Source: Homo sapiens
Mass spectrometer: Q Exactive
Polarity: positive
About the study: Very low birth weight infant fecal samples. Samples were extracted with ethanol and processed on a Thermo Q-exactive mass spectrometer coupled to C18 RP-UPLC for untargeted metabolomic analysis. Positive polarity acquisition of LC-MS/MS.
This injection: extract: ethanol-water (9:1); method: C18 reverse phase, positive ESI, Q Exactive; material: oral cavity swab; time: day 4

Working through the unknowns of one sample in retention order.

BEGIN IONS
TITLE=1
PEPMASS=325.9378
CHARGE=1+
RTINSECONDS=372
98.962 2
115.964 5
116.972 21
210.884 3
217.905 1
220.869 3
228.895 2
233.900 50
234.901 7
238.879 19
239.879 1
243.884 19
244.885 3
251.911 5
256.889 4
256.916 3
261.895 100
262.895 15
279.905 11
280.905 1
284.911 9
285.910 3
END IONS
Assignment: Reads as inorganic or metal-containing ion.

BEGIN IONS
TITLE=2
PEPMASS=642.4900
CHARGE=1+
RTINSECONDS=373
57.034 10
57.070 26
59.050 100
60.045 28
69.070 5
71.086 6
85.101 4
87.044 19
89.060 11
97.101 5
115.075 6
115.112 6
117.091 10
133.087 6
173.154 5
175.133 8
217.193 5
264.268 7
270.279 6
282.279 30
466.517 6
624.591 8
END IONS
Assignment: Ranked ion formulas (unconfirmed): C43H64NO3+, score 0.13. Small ions: 133.087 C6H13O3+, 89.060 C4H9O2+, 87.044 C4H7O2+, 71.086 C5H11+, 60.045 C2H6NO+, 59.050 C3H7O+, 57.070 C4H9+, 57.034 C3H5O+.

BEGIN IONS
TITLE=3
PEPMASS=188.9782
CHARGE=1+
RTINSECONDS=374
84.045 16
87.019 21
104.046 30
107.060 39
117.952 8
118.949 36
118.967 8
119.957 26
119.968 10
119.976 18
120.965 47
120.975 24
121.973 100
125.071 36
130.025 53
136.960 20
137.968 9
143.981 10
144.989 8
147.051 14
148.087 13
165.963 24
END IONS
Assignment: Reads as inorganic or metal-containing ion. This scan alone may not settle the call.
